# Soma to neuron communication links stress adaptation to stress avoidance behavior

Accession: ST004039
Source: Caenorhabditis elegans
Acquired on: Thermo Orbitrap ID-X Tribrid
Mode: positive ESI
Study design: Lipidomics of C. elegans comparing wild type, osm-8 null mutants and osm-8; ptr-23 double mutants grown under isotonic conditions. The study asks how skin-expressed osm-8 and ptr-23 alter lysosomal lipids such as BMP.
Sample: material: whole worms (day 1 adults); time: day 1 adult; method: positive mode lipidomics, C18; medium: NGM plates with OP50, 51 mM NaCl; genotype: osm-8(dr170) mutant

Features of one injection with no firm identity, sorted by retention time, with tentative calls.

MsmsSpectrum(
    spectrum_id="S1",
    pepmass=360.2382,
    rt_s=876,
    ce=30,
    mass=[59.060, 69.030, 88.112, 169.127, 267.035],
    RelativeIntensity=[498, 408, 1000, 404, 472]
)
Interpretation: Best ion formula, uncertain: C18H34NO6+. This scan alone may not settle the call. Much of the strong signal is not assigned to this ion. The spectrum may be mixed.

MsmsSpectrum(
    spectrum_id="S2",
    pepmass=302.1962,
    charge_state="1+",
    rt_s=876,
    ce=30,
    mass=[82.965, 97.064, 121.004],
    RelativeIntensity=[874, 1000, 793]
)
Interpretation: Best ion formula, uncertain: C15H28NO5+. This scan alone may not settle the call.

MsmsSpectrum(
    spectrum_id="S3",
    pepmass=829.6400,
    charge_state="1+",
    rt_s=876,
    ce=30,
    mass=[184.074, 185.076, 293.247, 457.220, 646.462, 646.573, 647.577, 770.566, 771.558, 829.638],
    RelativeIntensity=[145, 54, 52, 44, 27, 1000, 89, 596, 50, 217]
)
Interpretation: Neutral losses: C3H9N to 770.566. Ion C44H91N2NaO8P+, likely [M+Na]+ of C44H91N2O8P; structure open.

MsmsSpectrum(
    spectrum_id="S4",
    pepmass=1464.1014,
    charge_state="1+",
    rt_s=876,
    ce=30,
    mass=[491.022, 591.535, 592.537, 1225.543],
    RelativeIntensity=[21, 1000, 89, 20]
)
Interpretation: Best ion formula, uncertain: C80H157N2O16P2+. Another ion of the same compound would help confirm this. Much of the strong signal is not assigned to this ion.

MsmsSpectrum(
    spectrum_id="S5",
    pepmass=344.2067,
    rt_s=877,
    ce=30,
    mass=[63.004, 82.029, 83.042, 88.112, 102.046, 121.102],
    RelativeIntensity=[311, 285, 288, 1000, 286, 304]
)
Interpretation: Best ion formula, uncertain: C17H30NO6+. Another ion of the same compound would help confirm this. The spectrum may be mixed.

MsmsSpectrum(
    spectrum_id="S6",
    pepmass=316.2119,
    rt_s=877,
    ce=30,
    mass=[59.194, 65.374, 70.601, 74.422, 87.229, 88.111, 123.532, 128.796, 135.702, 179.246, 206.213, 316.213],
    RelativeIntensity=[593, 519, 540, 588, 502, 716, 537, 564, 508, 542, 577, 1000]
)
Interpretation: Best ion formula, uncertain: C16H30NO5+. This scan alone may not settle the call. Much of the strong signal is not assigned to this ion. The spectrum may be mixed.

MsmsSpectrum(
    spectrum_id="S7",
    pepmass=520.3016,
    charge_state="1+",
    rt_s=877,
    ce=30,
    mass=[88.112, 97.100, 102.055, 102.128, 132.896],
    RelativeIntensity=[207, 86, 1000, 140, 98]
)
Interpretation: Low-mass fragments fit 102.128 C6H16N+, 102.055 C4H8NO2+, 88.112 C5H14N+. Formula candidates: C27H42N3O7+, score 0.35.

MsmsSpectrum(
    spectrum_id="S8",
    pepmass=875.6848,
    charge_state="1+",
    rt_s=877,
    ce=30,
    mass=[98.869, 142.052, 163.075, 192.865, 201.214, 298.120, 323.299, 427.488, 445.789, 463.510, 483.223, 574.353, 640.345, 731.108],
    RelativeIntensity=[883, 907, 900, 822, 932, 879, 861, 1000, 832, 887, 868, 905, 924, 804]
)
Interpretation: Best ion formula, uncertain: C48H96N2O9P+. This scan alone may not settle the call. Much of the strong signal is not assigned to this ion.

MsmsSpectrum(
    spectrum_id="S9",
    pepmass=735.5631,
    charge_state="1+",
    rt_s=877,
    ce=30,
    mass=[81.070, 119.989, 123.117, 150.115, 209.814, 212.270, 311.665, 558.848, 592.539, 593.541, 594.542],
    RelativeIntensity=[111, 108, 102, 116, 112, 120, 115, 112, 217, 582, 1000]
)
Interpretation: Best ion formula, uncertain: C39H80N2O8P+. Another ion of the same compound would help confirm this.

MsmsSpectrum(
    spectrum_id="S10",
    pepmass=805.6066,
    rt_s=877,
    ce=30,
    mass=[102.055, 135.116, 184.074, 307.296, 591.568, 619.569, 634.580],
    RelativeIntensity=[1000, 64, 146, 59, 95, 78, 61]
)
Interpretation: Best ion formula, uncertain: C43H86N2O9P+. Another ion of the same compound would help confirm this.

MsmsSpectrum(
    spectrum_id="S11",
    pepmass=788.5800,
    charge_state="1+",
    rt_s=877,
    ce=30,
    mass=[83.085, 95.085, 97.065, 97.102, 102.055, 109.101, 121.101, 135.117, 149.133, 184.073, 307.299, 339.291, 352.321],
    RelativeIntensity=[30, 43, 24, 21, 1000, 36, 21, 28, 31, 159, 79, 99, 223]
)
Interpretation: Best ion formula, uncertain: C43H83NO9P+.

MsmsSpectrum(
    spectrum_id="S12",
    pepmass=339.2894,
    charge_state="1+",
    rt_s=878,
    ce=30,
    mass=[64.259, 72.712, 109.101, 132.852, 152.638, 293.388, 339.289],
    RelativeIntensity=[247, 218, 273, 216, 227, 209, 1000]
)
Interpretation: The ion is C21H39O3+. This scan alone may not settle the call.

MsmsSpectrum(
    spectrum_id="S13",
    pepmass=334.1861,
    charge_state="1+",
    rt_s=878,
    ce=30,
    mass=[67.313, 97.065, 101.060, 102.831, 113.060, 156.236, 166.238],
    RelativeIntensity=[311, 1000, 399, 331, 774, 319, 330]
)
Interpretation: Best ion formula, uncertain: C15H28NO7+.

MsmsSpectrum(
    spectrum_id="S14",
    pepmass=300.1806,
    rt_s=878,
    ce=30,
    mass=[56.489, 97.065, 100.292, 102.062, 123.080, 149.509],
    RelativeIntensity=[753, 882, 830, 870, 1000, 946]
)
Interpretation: Best ion formula, uncertain: C15H26NO5+. Much of the strong signal is not assigned to this ion.

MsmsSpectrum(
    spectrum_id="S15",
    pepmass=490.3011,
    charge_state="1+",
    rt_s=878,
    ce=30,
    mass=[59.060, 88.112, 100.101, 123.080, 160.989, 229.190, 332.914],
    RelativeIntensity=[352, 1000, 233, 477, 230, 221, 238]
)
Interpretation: Low-mass fragments fit 123.080 C8H11O+, 88.112 C5H14N+, 59.060 C2H7N2+. The spectrum may be mixed.
